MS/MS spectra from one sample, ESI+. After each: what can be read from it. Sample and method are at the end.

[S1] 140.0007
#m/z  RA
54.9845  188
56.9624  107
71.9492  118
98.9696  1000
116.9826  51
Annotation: Likely inorganic or metal-containing ion. Confidence 0.80. It comes off at 11 s.

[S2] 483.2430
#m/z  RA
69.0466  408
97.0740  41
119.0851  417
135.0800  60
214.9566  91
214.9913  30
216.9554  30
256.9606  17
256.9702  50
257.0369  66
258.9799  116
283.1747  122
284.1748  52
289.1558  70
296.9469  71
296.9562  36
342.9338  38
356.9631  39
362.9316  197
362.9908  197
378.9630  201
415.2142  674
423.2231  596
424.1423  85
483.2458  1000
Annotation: Mass differences fit C2H4O2 to 423.2231. Fragments with one fitting formula: 119.0851 C9H11+. No confident formula. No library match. It comes off at 45 s.

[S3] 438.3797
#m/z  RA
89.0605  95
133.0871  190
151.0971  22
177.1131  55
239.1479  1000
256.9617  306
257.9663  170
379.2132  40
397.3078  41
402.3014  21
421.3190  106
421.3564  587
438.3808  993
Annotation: Best ion formula, uncertain: C23H52NO6+. The call may need more than this one scan. It comes off at 159 s.

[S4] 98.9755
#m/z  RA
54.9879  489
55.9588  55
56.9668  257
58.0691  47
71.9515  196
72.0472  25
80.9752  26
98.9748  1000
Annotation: Likely inorganic or metal-containing ion. Confidence 0.80. It comes off at 177 s.

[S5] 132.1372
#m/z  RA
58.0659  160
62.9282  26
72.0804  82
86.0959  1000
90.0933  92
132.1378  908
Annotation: Likely formula C7H17NO ([M+H]+, ion C7H18NO+). Class: Organonitrogen compounds. Confidence 0.89. It comes off at 178 s.
Assigned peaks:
m/z 132.1378 C7H18NO+ precursor
m/z 86.0959 C5H12N+ (loss of C2H6O)
m/z 72.0804 C4H10N+ (loss of C3H8O)
m/z 58.0659 C3H8N+ (loss of C4H10O)

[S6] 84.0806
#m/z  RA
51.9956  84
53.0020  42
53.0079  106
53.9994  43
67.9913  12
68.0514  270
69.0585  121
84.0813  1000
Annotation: Composition C5H10N+; not identified further. It comes off at 226 s.

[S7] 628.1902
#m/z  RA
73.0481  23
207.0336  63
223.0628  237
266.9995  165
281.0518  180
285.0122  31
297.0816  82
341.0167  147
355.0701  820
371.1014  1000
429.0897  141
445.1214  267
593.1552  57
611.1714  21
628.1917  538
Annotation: No confident formula. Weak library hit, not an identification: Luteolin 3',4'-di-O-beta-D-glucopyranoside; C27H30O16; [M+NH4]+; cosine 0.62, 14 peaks. It comes off at 238 s.

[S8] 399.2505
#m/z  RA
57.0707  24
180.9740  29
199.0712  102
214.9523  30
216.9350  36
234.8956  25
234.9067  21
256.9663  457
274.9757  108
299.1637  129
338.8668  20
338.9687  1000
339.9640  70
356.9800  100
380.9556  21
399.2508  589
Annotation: Best ion formula, uncertain: C18H40O7P+. Much of the strong signal is not assigned to this ion. It comes off at 262 s.

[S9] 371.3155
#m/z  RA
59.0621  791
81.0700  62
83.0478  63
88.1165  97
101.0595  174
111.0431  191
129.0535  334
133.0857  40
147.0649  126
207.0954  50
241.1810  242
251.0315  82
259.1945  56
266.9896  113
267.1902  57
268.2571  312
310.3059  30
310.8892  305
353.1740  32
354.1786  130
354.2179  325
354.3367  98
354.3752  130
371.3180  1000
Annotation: Best ion formula, uncertain: C22H43O4+. The call may need more than this one scan. It comes off at 311 s.

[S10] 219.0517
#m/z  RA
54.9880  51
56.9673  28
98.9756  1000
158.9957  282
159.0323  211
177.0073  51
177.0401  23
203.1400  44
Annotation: Likely metal adduct ion. Confidence 0.60. It comes off at 412 s.

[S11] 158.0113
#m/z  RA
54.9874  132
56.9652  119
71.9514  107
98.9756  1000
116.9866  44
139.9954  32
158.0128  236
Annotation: Likely inorganic or metal-containing ion. Confidence 0.80. It comes off at 420 s.

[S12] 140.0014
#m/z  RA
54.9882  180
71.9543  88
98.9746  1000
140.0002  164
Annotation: Likely inorganic or metal-containing ion. Confidence 0.80. It comes off at 422 s.

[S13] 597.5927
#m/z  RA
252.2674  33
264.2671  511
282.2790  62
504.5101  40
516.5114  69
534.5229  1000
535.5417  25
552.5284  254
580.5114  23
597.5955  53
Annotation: Likely the lipid Cer 37:1;O2 (C37H73NO3, [M+NH4]+). Confidence 0.81. It comes off at 427 s.
Assigned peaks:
m/z 597.5955 C37H77N2O3+ precursor
m/z 534.5229 C35H68NO2+ (loss of C2H9NO)
m/z 516.5114 C35H66NO+ (loss of C2H11NO2)
m/z 282.2790 C18H36NO+
m/z 264.2671 C18H34N+

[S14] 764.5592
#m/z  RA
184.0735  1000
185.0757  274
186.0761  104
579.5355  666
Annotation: Likely formula C44H78NO7P ([M+H]+, ion C44H79NO7P+). Class: Glycerophospholipids. Confidence 0.81. It comes off at 475 s.
Assigned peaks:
m/z 579.5355 C37H71O4+
m/z 184.0735 C5H15NO4P+

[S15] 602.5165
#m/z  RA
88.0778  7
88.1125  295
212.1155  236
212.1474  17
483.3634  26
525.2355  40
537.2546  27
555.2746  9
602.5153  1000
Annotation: Best ion formula, uncertain: C35H70NO6+. What was isolated is the M+2 isotope of that ion. Confidence 0.59. It comes off at 478 s.

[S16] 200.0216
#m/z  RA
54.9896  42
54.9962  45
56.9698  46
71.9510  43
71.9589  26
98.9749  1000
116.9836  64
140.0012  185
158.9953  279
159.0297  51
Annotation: Reads as calcium adduct ion (CaC6H10NO4+). Confidence 0.80. It comes off at 485 s.

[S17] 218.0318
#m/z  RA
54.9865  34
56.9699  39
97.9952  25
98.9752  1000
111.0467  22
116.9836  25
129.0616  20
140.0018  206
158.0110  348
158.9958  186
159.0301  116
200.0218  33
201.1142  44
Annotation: Reads as calcium adduct ion (CaC6H12NO5+). Confidence 0.62. It comes off at 509 s.

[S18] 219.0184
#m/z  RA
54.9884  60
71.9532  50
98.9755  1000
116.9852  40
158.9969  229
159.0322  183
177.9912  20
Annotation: Likely metal adduct ion. Confidence 0.66. It comes off at 596 s.

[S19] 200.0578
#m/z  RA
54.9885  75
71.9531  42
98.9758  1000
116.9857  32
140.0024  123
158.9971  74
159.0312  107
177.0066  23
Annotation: Reads as calcium adduct ion (CaC7H14NO3+). Confidence 0.58. It comes off at 648 s.

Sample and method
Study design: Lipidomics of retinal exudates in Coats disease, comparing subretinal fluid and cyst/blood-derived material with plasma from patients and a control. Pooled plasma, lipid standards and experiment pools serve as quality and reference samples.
Method: positive mode
Material: lipid standards
Run type: standard
Dataset: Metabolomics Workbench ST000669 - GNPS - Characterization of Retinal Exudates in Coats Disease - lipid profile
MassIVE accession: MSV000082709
